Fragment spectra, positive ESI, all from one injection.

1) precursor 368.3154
(72.0807 60) = C4H10N+
(73.0840 3)
(81.0699 3)
(83.0859 4)
(86.0964 16) = C5H12N+
(93.0697 4)
(95.0854 6) = C7H11+
(97.1014 3)
(116.0701 4)
(118.0859 100) = C5H12NO2+
(119.0891 4)
(121.1007 4)
(132.1016 15) = C6H14NO2+
(251.2375 3)
(322.3114 6) = C21H40NO+ (loss of CH2O2)
(350.3046 3)
(366.2257 3)
(368.3148 20) = C22H42NO3+ precursor
Assignment: Tentatively the lipid FA 16:1 amide of leucine (C22H41NO3, [M+H]+). (p = 0.64). tR 15.8 min.

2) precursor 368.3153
(72.0806 79) = C4H10N+
(73.0842 4)
(79.0545 3)
(81.0697 5) = C6H9+
(83.0855 5) = C6H11+
(86.0965 18) = C5H12N+
(93.0697 5) = C7H9+
(95.0851 6) = C7H11+
(109.1007 4)
(118.0861 100) = C5H12NO2+
(119.0895 3)
(121.1009 5) = C9H13+
(132.1019 12) = C6H14NO2+
(135.1164 3)
(251.2364 4)
(322.3111 6) = C21H40NO+ (loss of CH2O2)
(366.2254 3)
(368.3163 19) = C22H42NO3+ precursor
Assignment: Tentatively the lipid FA 16:1 amide of leucine (C22H41NO3, [M+H]+). (p = 0.64). tR 15.9 min.

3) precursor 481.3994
(70.0651 27) = C4H8N+
(71.0693 2)
(86.0964 69) = C5H12N+
(87.0988 2)
(105.0697 2)
(116.0705 86) = C5H10NO2+
(117.0734 6)
(132.1015 4) = C6H14NO2+
(320.2951 5) = C21H38NO+
(322.3111 12) = C21H40NO+
(323.3131 3)
(336.3256 3)
(348.2893 6) = C22H38NO2+
(349.2922 3)
(350.3048 19) = C22H40NO2+
(351.3076 5)
(364.3199 4) = C23H42NO2+
(479.2764 100)
Assignment: C28H53N2O4+; most likely C28H52N2O4 as [M+H]+. No structure assigned. Class: Carboxylic acids and derivatives. (p = 0.98). tR 16.2 min.

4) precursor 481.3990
(70.0650 27) = C4H8N+
(86.0963 78) = C5H12N+
(87.0995 4)
(116.0705 94) = C5H10NO2+
(117.0737 9)
(320.2925 5)
(322.3112 15) = C21H40NO+
(336.3282 4)
(348.2880 11) = C22H38NO2+
(350.3052 21) = C22H40NO2+
(364.3202 5) = C23H42NO2+
(479.2774 100)
Assignment: C28H53N2O4+; most likely C28H52N2O4 as [M+H]+. No structure assigned. Class: Carboxylic acids and derivatives. (p = 0.99). tR 16.2 min.

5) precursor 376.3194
(91.0541 5) = C7H7+
(93.0704 6) = C7H9+
(103.0539 7) = C8H7+
(105.0693 5) = C8H9+
(121.0647 100) = C8H9O+
(122.0685 10)
(138.0919 19) = C8H12NO+
(376.3193 82) = C24H42NO2+ precursor
Assignment: [M+H]+ of C24H41NO2; probably N-[2-(4-hydroxyphenyl)ethyl]hexadecanamide, CCCCCCCCCCCCCCCC(=O)NCCc1ccc(O)cc1 or a near isomer. Class: Phenols. (p = 0.83). tR 16.2 min.
Possible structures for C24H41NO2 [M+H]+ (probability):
- N-[2-(4-hydroxyphenyl)ethyl]hexadecanamide, CCCCCCCCCCCCCCCC(=O)NCCc1ccc(O)cc1 (0.48)
- none of these (0.52)

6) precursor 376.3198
(91.0529 3)
(93.0696 8) = C7H9+
(103.0541 5) = C8H7+
(105.0703 5) = C8H9+
(121.0646 100) = C8H9O+
(122.0677 7)
(138.0909 15) = C8H12NO+
(376.3192 61) = C24H42NO2+ precursor
Assignment: [M+H]+ of C24H41NO2; probably N-[2-(4-hydroxyphenyl)ethyl]hexadecanamide, CCCCCCCCCCCCCCCC(=O)NCCc1ccc(O)cc1 or a near isomer. Class: Phenols. (p = 0.83). tR 16.3 min.
Possible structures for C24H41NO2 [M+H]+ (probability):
- N-[2-(4-hydroxyphenyl)ethyl]hexadecanamide, CCCCCCCCCCCCCCCC(=O)NCCc1ccc(O)cc1 (0.48)
- none of these (0.52)

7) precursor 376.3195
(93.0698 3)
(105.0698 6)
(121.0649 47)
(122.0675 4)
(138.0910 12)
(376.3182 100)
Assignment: Tentative formulas, best first: C24H42NO2+ 0.63. Top candidate: [M+H]+ of C24H41NO2. Assuming C24H42NO2+: peaks explained: 138.0910 C8H12NO+, 121.0649 C8H9O+, 105.0698 C8H9+, 93.0698 C7H9+. tR 16.3 min.

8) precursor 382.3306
(70.0656 5) = C4H8N+
(86.0963 100) = C5H12N+
(87.0990 5)
(95.0856 4) = C7H11+
(116.0704 19) = C5H10NO2+
(132.1014 88) = C6H14NO2+
(133.1044 6)
(336.3259 4) = C22H42NO+ (loss of CH2O2)
(380.3143 6)
(382.3301 13) = C23H44NO3+ precursor
Assignment: C23H44NO3+; most likely C23H43NO3 as [M+H]+. No structure assigned. Class: Carboxylic acids and derivatives. (p = 0.97). tR 16.3 min.

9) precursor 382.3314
(69.0700 3)
(70.0650 4)
(81.0701 3)
(83.0854 2)
(86.0963 100) = C5H12N+
(87.0994 5)
(93.0693 2)
(95.0854 4) = C7H11+
(116.0704 9) = C5H10NO2+
(121.1016 4)
(132.1016 93) = C6H14NO2+
(133.1055 4)
(135.1167 3)
(251.2373 3)
(336.3246 8) = C22H42NO+ (loss of CH2O2)
(380.3177 3)
(382.3306 17) = C23H44NO3+ precursor
Assignment: C23H44NO3+; most likely C23H43NO3 as [M+H]+. No structure assigned. Class: Carboxylic acids and derivatives. (p = 0.97). tR 16.3 min.

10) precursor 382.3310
(69.0701 3)
(70.0657 2)
(81.0702 3)
(86.0963 100) = C5H12N+
(87.1002 5)
(93.0694 2)
(95.0855 4)
(97.1016 2)
(116.0705 5) = C5H10NO2+
(121.1012 2)
(132.1016 87) = C6H14NO2+
(133.1050 5)
(135.1166 2)
(251.2369 3)
(336.3265 7) = C22H42NO+ (loss of CH2O2)
(364.3225 2)
(380.3159 3)
(382.3305 16) = C23H44NO3+ precursor
Assignment: C23H44NO3+; most likely C23H43NO3 as [M+H]+. No structure assigned. Class: Carboxylic acids and derivatives. (p = 0.97). tR 16.3 min.

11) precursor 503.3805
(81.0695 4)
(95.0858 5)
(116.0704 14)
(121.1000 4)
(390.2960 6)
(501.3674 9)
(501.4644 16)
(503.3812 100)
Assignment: Tentative composition C28H52N2NaO4+. tR 16.4 min.

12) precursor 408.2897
(91.0541 3) = C7H7+
(105.0695 44) = C8H9+
(188.1422 5) = C13H18N+
(198.1282 4) = C14H16N+
(202.1590 4) = C14H20N+
(222.1275 5) = C16H16N+
(224.1428 9) = C16H18N+
(236.1422 8) = C17H18N+
(250.1592 3) = C18H20N+
(266.1894 7) = C19H24N+
(274.1783 4)
(352.2284 3)
(408.2887 100) = C27H38NO2+ precursor
Assignment: C27H38NO2+; most likely C27H37NO2 as [M+H]+. No structure assigned. (p = 0.88). tR 16.7 min.

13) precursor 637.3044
(83.0492 5) = C5H7O+
(147.1165 21) = C11H15+
(163.0144 3) = C5H8O4P+
(189.1638 2)
(227.0461 2)
(239.0464 11) = C11H12O4P+
(260.9933 2)
(295.1095 3) = C15H20O4P+
(337.0237 62) = C11H15O8P2+
(338.0273 7)
(393.0857 47) = C15H23O8P2+
(394.0892 7)
(469.1171 7) = C21H27O8P2+
(525.1799 18) = C25H35O8P2+
(526.1841 4)
(581.2426 24) = C29H43O8P2+ (loss of C4H8)
(582.2469 6)
(637.3044 100) = C33H51O8P2+ precursor
Assignment: Tentative composition C33H51O8P2+. (p = 0.58). tR 16.7 min.
Possible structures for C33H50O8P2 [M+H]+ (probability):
- CC(C)(C)c1ccc(OP2(=O)OCC3(CO2)COP(=O)(Oc2ccc(C(C)(C)C)cc2C(C)(C)C)OC3)c(C(C)(C)C)c1 (0.47)
- none of these (0.53)

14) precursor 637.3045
(83.0490 5) = C5H7O+
(147.1165 20) = C11H15+
(163.0153 3) = C5H8O4P+
(175.0149 2)
(189.1636 2)
(239.0463 10) = C11H12O4P+
(260.9919 3) = C5H11O8P2+
(295.1092 4) = C15H20O4P+
(337.0232 65) = C11H15O8P2+
(338.0266 6)
(393.0863 45) = C15H23O8P2+
(394.0907 7)
(469.1180 8) = C21H27O8P2+
(525.1801 16) = C25H35O8P2+
(526.1838 4)
(581.2433 27) = C29H43O8P2+ (loss of C4H8)
(582.2458 6)
(637.3041 100) = C33H51O8P2+ precursor
Assignment: Tentative composition C33H51O8P2+. (p = 0.58). tR 16.7 min.
Possible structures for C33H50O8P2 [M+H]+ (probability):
- CC(C)(C)c1ccc(OP2(=O)OCC3(CO2)COP(=O)(Oc2ccc(C(C)(C)C)cc2C(C)(C)C)OC3)c(C(C)(C)C)c1 (0.47)
- none of these (0.53)

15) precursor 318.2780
(69.0702 9) = C5H9+
(79.0543 7) = C6H7+
(81.0699 25) = C6H9+
(93.0696 7) = C7H9+
(95.0853 20) = C7H11+
(105.0697 11) = C8H9+
(107.0849 9) = C8H11+
(109.0647 73) = C7H9O+
(109.1009 7) = C8H13+
(121.0643 6) = C8H9O+
(140.1433 16) = C9H18N+
(165.1275 14) = C11H17O+
(168.1389 28) = C10H18NO+
(180.1376 13) = C11H18NO+
(265.1800 11)
(289.2163 15)
(318.2795 100) = C21H36NO+ precursor
Assignment: Tentative composition C21H36NO+. (p = 0.59). tR 16.7 min.

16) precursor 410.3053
(91.0542 3) = C7H7+
(105.0695 43) = C8H9+
(106.0728 5)
(162.1270 10) = C11H16N+
(176.1431 3) = C12H18N+
(198.1272 5) = C14H16N+
(212.1427 5) = C15H18N+
(224.1439 13) = C16H18N+
(250.1785 3)
(253.1819 2)
(254.1905 14) = C18H24N+
(255.1941 3)
(266.1884 2)
(268.2050 2) = C19H26N+
(276.1953 4) = C17H26NO2+
(354.2415 5) = C23H32NO2+ (loss of C4H8)
(408.2896 14)
(410.3052 100) = C27H40NO2+ precursor
Assignment: C27H40NO2+; most likely C27H39NO2 as [M+H]+. No structure assigned. (p = 0.72). tR 16.8 min.

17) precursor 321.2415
(81.0703 8) = C6H9+
(93.0696 5) = C7H9+
(95.0856 5) = C7H11+
(105.0696 6) = C8H9+
(109.0647 37) = C7H9O+
(165.1269 7) = C11H17O+
(289.2175 8)
(319.2816 13)
(321.2419 100) = C20H33O3+ precursor
Assignment: C20H33O3+; most likely C20H32O3 as [M+H]+. No structure assigned. (p = 0.81). tR 16.8 min.

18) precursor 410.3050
(91.0541 3) = C7H7+
(105.0697 38) = C8H9+
(106.0730 3)
(108.0805 2) = C7H10N+
(162.1278 10) = C11H16N+
(163.1332 2)
(198.1272 7) = C14H16N+
(212.1425 5) = C15H18N+
(224.1431 11) = C16H18N+
(254.1904 17) = C18H24N+
(255.1933 3)
(266.1907 2) = C19H24N+
(276.1955 3) = C17H26NO2+
(290.2118 2) = C18H28NO2+
(306.2435 3) = C19H32NO2+
(354.2440 5) = C23H32NO2+ (loss of C4H8)
(408.2891 3)
(410.3047 100) = C27H40NO2+ precursor
Assignment: C27H40NO2+; most likely C27H39NO2 as [M+H]+. No structure assigned. (p = 0.71). tR 16.9 min.

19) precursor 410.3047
(91.0543 5) = C7H7+
(105.0695 53) = C8H9+
(106.0729 4)
(162.1265 11) = C11H16N+
(198.1265 9) = C14H16N+
(212.1432 5) = C15H18N+
(224.1427 17) = C16H18N+
(250.1779 3)
(254.1897 16) = C18H24N+
(354.2420 9) = C23H32NO2+ (loss of C4H8)
(408.2894 5)
(410.3044 100) = C27H40NO2+ precursor
Assignment: C27H40NO2+; most likely C27H39NO2 as [M+H]+. No structure assigned. (p = 0.72). tR 17.0 min.

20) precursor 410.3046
(91.0543 2) = C7H7+
(105.0699 41) = C8H9+
(108.0811 3) = C7H10N+
(122.0960 3) = C8H12N+
(144.0801 12) = C10H10N+
(164.1422 2) = C11H18N+
(190.1589 2) = C13H20N+
(198.1278 8) = C14H16N+
(212.1437 6) = C15H18N+
(224.1432 12) = C16H18N+
(248.1632 4) = C15H22NO2+
(254.1894 3) = C18H24N+
(268.2049 7) = C19H26N+
(306.2418 2) = C19H32NO2+
(340.2259 5) = C22H30NO2+ (loss of C5H10)
(354.2430 3) = C23H32NO2+ (loss of C4H8)
(408.2871 6)
(410.3051 100) = C27H40NO2+ precursor
Assignment: Tentative composition C27H40NO2+. (p = 0.82). tR 17.1 min.

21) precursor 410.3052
(105.0697 38) = C8H9+
(106.0730 3)
(144.0805 30) = C10H10N+
(161.1068 3)
(164.1425 3) = C11H18N+
(190.1581 4) = C13H20N+
(198.1276 8) = C14H16N+
(212.1426 5) = C15H18N+
(221.1738 2)
(224.1426 11) = C16H18N+
(248.1645 5) = C15H22NO2+
(250.1770 3)
(254.1906 3) = C18H24N+
(268.2051 8) = C19H26N+
(340.2267 5) = C22H30NO2+ (loss of C5H10)
(354.2426 3) = C23H32NO2+ (loss of C4H8)
(408.2878 3)
(410.3049 100) = C27H40NO2+ precursor
Assignment: Tentative composition C27H40NO2+. (p = 0.82). tR 17.1 min.

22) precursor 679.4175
(105.0686 2)
(205.0834 3) = C10H14NaO3+
(358.3107 4)
(533.3224 7) = C32H46NaO5+
(661.4052 13) = C39H58NaO7+ (loss of H2O)
(662.4102 5)
(679.4164 100) = C39H60NaO8+ precursor
Assignment: C39H60NaO8+; most likely C39H60O8 as [M+Na]+. No structure assigned. (p = 0.86). tR 17.1 min.

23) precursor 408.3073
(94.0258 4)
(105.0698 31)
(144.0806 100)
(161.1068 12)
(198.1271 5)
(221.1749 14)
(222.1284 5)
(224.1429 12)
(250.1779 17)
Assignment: Fragments with one fitting formula: 161.1068 C10H13N2+, 144.0806 C10H10N+, 105.0698 C8H9+. tR 17.2 min.

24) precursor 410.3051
(81.0702 16) = C6H9+
(91.0543 5) = C7H7+
(95.0855 6) = C7H11+
(105.0697 63) = C8H9+
(106.0736 7)
(122.0959 15) = C8H12N+
(137.1333 7) = C10H17+
(144.0807 51) = C10H10N+
(145.0841 5)
(161.1086 7)
(224.1438 19) = C16H18N+
(354.2423 7) = C23H32NO2+ (loss of C4H8)
(408.2914 10)
(410.3049 100) = C27H40NO2+ precursor
Assignment: Tentative composition C27H40NO2+. (p = 0.63). tR 17.3 min.

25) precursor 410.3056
(81.0693 8) = C6H9+
(95.0855 6) = C7H11+
(105.0697 58) = C8H9+
(122.0964 13) = C8H12N+
(137.1323 6) = C10H17+
(144.0805 67) = C10H10N+
(145.0837 5)
(161.1071 8)
(198.1263 5)
(224.1437 16) = C16H18N+
(354.2436 12) = C23H32NO2+ (loss of C4H8)
(408.2900 12)
(410.3049 100) = C27H40NO2+ precursor
Assignment: Tentative composition C27H40NO2+. (p = 0.63). tR 17.3 min.

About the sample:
Source: Pseudoalteromonas
Instrument: impact II
Sample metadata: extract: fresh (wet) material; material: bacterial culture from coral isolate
